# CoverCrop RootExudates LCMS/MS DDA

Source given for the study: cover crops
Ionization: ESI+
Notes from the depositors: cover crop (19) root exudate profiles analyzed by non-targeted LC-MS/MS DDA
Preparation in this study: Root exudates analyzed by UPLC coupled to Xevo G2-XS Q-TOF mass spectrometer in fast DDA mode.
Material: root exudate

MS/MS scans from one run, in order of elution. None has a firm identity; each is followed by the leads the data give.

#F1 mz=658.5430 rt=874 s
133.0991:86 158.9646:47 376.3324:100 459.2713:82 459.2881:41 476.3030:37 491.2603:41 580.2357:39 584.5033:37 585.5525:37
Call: Best ion formula, uncertain: C41H72NO5+.

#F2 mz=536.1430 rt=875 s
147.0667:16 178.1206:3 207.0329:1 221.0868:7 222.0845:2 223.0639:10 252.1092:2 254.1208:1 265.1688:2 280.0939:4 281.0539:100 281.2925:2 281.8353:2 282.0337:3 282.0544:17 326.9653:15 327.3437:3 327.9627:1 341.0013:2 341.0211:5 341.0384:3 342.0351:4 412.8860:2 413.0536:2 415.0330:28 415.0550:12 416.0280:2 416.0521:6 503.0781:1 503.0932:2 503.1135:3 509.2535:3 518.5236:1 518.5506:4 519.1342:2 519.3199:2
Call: Likely siloxane background ion.

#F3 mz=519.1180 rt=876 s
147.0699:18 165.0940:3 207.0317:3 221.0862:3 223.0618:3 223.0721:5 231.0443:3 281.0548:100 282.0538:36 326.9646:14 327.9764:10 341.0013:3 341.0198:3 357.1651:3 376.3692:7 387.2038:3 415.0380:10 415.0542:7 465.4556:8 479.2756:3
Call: Likely siloxane background ion.

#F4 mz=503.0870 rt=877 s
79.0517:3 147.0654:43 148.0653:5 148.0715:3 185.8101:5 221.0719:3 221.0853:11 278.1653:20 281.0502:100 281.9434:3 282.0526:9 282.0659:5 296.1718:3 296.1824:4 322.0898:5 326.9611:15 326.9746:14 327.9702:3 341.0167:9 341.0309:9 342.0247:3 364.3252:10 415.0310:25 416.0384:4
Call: Likely siloxane background ion.

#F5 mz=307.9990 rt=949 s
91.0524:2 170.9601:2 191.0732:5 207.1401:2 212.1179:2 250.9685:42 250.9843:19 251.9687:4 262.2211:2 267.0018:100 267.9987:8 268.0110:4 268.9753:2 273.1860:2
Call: Likely siloxane background ion.

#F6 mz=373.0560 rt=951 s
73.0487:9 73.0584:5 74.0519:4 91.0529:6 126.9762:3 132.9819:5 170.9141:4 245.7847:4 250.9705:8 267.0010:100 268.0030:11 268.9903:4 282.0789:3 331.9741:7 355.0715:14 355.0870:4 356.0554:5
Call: Likely siloxane background ion.

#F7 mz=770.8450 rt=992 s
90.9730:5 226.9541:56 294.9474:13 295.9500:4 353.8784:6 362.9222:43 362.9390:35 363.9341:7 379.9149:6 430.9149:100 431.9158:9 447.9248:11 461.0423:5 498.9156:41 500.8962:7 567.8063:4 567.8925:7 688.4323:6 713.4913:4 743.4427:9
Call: Reads as salt cluster ion (C11H7O18F6Na10+). This scan alone may not settle the call.

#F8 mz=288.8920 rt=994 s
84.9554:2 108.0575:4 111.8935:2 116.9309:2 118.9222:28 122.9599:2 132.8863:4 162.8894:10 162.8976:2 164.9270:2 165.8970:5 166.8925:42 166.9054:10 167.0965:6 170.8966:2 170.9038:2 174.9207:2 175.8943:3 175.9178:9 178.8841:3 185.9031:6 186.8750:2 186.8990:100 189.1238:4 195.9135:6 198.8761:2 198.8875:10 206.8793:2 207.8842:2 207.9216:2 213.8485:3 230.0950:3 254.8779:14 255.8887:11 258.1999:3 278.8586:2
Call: Likely inorganic or metal-containing ion.

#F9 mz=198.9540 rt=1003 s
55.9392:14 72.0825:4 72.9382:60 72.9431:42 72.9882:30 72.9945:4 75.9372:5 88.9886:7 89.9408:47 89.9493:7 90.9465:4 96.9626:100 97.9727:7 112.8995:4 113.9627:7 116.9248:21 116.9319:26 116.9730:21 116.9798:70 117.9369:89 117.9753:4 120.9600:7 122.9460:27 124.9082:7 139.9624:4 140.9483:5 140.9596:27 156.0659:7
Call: Likely inorganic or metal-containing ion.

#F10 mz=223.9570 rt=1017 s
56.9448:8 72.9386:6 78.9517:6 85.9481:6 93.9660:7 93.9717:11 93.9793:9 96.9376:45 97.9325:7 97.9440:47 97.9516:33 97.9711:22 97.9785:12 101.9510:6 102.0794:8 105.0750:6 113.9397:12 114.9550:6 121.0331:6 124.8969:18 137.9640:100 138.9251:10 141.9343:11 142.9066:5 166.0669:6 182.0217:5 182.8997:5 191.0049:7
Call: Likely inorganic or metal-containing ion.
